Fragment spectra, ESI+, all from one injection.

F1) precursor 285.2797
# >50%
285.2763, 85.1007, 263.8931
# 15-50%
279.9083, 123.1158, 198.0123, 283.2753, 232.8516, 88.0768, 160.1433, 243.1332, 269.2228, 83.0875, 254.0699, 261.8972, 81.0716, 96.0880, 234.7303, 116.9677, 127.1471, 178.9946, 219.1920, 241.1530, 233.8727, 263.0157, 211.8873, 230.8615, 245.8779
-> Best ion formula, uncertain: C18H37O2+. It comes off at 700 s.

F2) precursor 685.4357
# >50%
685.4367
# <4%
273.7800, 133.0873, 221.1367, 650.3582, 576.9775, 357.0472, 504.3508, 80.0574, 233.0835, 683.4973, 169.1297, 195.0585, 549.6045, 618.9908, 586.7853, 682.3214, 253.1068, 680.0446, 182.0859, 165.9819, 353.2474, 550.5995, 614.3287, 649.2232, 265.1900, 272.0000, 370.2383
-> Composition C42H63NaO4P+; not identified further. Another ion of the same compound would help confirm this. It comes off at 708 s.

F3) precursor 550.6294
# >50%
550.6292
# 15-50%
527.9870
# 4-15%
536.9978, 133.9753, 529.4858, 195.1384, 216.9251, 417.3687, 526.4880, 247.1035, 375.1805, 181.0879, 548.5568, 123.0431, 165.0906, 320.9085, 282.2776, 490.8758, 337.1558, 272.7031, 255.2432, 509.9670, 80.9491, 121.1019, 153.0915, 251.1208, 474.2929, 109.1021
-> Best ion formula, uncertain: C38H80N+. It comes off at 711 s.

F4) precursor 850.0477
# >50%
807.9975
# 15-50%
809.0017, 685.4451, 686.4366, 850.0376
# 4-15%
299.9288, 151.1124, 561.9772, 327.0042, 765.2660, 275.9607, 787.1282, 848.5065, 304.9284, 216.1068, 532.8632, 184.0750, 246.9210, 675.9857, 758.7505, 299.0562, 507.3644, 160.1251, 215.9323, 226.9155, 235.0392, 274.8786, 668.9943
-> Mass differences fit C3H6 to 807.9975. It comes off at 711 s.

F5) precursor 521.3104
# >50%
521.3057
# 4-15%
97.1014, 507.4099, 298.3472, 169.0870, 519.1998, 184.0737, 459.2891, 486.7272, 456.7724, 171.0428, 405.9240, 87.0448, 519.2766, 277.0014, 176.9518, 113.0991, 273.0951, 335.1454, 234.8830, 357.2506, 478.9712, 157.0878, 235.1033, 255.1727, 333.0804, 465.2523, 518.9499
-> Not annotated. It comes off at 713 s.

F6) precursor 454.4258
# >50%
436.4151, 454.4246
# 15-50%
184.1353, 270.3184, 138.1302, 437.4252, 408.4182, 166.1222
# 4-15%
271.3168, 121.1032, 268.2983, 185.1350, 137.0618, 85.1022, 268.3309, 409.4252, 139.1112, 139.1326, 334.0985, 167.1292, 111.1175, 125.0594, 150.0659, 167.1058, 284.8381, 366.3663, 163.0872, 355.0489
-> Composition C28H56NO3+; not identified further. This scan alone may not settle the call. It comes off at 715 s.

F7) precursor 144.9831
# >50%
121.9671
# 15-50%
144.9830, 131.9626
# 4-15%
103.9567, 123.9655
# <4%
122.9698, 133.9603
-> Reads as chromium adduct ion (CrC2H7NO3+). This scan alone may not settle the call. (p = 0.84). It comes off at 716 s.

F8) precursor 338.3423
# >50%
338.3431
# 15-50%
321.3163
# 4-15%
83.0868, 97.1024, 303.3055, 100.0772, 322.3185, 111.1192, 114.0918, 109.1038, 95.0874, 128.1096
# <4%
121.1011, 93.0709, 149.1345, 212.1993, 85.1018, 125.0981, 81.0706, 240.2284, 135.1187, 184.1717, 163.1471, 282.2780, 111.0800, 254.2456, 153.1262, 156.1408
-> Composition C22H44NO+; not identified further. This scan alone may not settle the call. It comes off at 716 s.

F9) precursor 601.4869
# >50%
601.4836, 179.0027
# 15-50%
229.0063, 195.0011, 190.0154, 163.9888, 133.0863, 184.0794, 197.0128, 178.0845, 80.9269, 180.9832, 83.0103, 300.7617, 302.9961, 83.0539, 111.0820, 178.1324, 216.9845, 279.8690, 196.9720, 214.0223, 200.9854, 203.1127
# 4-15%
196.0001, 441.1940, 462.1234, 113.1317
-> No confident match or formula. It comes off at 716 s.

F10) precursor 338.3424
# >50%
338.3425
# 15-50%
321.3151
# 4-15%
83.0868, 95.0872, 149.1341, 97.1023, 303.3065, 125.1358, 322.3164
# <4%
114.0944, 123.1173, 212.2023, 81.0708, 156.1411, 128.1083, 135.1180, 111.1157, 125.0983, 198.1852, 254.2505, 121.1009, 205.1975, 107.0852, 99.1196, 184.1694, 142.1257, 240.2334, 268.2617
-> Composition C22H44NO+; not identified further. This scan alone may not settle the call. It comes off at 719 s.

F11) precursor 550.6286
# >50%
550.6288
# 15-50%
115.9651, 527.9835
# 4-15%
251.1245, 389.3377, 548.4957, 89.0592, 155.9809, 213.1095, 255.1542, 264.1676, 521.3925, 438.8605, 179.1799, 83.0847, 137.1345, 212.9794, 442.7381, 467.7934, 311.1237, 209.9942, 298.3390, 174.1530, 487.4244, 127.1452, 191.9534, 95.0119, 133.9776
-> Best ion formula, uncertain: C38H80N+. It comes off at 719 s.

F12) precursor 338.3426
# >50%
338.3421 [C22H44NO+ (precursor)]
# 15-50%
321.3146 [C22H41O+]
# 4-15%
303.3061 [C22H39+], 97.1017 [C7H13+], 83.0867, 85.1022, 322.3191
# <4%
135.1170 [C10H15+], 95.0867, 81.0721, 125.0979, 111.1177 [C8H15+], 142.1242, 170.1560, 114.0933, 128.1089, 125.1318 [C9H17+], 282.2805 [C18H36NO+], 107.0870, 268.2609, 184.1702 [C11H22NO+], 109.1006 [C8H13+], 240.2315 [C15H30NO+], 111.0835, 156.1407, 212.1989, 177.1641 [C13H21+], 137.1315 [C10H17+]
-> Likely the lipid FA 22:1 amide (C22H43NO, [M+H]+). This scan alone may not settle the call. (p = 0.72). It comes off at 720 s.

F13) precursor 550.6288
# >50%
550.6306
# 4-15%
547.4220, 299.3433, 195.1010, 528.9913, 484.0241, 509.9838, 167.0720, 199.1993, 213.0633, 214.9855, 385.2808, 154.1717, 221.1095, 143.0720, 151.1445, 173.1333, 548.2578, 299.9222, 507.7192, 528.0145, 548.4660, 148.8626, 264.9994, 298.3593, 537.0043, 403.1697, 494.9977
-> Best ion formula, uncertain: C38H80N+. It comes off at 721 s.

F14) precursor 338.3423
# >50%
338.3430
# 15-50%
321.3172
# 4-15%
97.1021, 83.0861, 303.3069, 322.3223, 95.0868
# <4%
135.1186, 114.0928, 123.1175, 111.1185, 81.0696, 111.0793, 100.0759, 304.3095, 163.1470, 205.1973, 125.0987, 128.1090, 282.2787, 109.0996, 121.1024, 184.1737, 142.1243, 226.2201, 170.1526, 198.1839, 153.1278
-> Composition C22H44NO+; not identified further. This scan alone may not settle the call. It comes off at 721 s.

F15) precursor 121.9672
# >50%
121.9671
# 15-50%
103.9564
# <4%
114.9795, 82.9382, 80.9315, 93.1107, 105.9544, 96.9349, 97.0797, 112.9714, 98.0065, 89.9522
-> Likely inorganic or metal-containing ion. (p = 0.80). It comes off at 724 s.

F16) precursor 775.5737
# >50%
184.0751 [C12H10NO+]
# 15-50%
693.9905, 445.1164
# 4-15%
248.9173, 773.5845, 327.1859, 317.9376, 226.0062, 297.9240, 296.9168, 139.0751 [C8H11O2+], 214.9998, 336.1241, 209.1103, 585.0183, 694.9998, 361.0300, 771.7975, 772.5737, 186.0795, 226.0315, 302.7092, 521.9565, 717.0971, 772.5305, 238.9519, 85.1021 [C6H13+], 126.0279
-> Best ion formula, uncertain: C45H80N2O6P+. Likely class: Sphingolipids. (p = 0.75). It comes off at 725 s.

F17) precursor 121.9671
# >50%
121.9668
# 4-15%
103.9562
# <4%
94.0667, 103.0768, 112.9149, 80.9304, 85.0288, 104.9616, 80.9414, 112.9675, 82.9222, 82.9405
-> Likely inorganic or metal-containing ion. (p = 0.65). It comes off at 727 s.

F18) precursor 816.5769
# >50%
184.0741 [C5H15NO4P+]
# 15-50%
816.5716 [C44H83NO10P+ (precursor)]
# 4-15%
125.0054, 186.1204, 789.9745, 277.1094, 139.0743, 813.1035, 765.8453, 170.8652, 185.0766, 197.1181 [C11H17O3+], 212.8394, 259.1655, 402.2618, 641.7591, 758.5752, 224.2169, 554.2117, 607.2325, 315.9661, 419.1235, 477.2373, 256.1248, 414.2114, 475.1457, 457.1958, 541.6644
-> A weak lead: PC 36:3;O2, C44H82NO10P, [M+H]+. (p = 0.58). It comes off at 730 s.

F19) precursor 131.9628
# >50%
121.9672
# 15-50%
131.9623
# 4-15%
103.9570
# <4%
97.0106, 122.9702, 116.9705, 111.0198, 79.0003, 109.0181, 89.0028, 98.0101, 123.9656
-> Likely inorganic or metal-containing ion. (p = 0.80). It comes off at 731 s.

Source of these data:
Organism or sample type: Mus musculus
Acquired on: maXis 4G
Preparation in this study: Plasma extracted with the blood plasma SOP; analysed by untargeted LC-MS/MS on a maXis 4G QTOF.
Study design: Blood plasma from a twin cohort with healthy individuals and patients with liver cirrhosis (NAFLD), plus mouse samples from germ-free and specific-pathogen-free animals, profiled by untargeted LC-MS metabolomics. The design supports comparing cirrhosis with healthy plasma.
Group: germ-free mouse
Title: Nobel twin study blood plasma
MassIVE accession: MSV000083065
